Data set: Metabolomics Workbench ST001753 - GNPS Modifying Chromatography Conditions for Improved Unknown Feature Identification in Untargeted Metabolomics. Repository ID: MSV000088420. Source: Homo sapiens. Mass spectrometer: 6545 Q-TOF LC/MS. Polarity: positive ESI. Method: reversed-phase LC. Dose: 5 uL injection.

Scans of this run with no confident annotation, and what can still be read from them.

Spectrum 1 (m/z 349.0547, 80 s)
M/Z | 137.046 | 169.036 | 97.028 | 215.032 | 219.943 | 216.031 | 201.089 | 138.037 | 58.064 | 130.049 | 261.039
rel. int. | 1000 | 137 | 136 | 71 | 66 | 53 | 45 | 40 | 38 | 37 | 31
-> [M+H]+ of C10H13N4O8P; best candidate, uncertain: Inosine-5'-monophosphate, O=c1nc[nH]c2c1ncn2C1OC(COP(=O)(O)O)C(O)C1O.
Peaks: 97.028: C5H5O2+; 215.032: C6H8N4O3P+
Ranked candidates for C10H13N4O8P [M+H]+: 0.50 Inosine-5'-monophosphate, O=c1nc[nH]c2c1ncn2C1OC(COP(=O)(O)O)C(O)C1O; 0.50 not listed

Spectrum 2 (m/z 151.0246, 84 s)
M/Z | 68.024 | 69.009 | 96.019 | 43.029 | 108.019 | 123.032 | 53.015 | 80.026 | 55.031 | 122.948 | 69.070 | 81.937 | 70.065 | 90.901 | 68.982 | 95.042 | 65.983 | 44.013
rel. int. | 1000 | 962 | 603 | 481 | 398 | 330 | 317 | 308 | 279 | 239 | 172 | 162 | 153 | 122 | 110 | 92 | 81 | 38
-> Ion formula probably C5H3N4O2+. This ion alone may not settle the call.
Peaks: 69.009: C2HN2O+; 96.019: C3H2N3O+; 108.019: C4H2N3O+

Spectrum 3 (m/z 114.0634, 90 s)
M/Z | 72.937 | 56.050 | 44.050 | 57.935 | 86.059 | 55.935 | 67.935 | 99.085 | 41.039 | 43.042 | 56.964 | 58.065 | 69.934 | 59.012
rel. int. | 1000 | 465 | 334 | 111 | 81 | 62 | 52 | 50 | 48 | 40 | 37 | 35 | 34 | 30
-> Fragments with one fitting formula: 86.059 C4H8NO+, 44.050 C2H6N+. Formula: undetermined. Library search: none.

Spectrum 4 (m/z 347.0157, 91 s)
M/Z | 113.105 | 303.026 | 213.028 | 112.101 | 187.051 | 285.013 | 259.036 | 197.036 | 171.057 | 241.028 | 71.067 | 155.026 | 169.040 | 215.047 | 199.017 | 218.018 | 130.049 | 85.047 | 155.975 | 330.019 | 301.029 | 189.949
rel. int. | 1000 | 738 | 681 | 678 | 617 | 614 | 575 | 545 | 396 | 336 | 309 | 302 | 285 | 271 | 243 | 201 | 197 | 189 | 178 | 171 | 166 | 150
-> Fragments with one fitting formula: 130.049 C5H8NO3+. Formula: undetermined. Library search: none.

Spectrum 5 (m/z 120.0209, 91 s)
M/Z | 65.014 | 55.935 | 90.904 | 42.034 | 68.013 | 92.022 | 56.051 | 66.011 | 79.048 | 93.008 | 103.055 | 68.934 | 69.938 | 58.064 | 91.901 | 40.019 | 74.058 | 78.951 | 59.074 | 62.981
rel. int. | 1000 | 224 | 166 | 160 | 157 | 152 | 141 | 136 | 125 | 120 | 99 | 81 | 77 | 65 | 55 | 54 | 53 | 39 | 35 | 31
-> Fragments with one fitting formula: 42.034 C2H4N+, 40.019 C2H2N+. Formula: undetermined. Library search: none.

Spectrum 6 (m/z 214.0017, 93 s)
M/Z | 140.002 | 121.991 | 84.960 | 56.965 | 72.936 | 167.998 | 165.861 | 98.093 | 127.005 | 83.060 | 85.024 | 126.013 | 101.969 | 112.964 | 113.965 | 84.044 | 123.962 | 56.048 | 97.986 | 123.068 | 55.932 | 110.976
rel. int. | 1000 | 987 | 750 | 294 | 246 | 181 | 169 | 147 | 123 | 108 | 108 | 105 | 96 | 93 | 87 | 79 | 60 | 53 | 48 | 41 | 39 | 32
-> Reads as calcium adduct ion (CaC6H8NO5+).

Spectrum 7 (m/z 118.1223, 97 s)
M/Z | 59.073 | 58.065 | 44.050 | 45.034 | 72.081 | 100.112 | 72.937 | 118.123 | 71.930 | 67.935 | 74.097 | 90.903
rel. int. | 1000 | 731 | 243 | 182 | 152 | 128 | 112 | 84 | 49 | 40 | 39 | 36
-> [M+H]+ of C6H15NO; a weak lead is N,N-Diethylethanolamine, CCN(CC)CCO or something close to it.
Peaks: 44.050: C2H6N+; 45.034: C2H5O+; 58.065: C3H8N+; 72.081: C4H10N+; 100.112: C6H14N+; 118.123: C6H16NO+ precursor
Ranked candidates for C6H15NO [M+H]+: 0.39 N,N-Diethylethanolamine, CCN(CC)CCO; 0.61 not listed

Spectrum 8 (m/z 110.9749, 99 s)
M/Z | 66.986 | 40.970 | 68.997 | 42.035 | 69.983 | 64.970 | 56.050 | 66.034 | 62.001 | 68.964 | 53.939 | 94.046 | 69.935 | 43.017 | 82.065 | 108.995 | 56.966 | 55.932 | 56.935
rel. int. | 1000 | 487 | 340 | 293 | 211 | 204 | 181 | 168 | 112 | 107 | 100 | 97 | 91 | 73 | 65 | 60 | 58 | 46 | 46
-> Reads as inorganic or metal-containing ion.
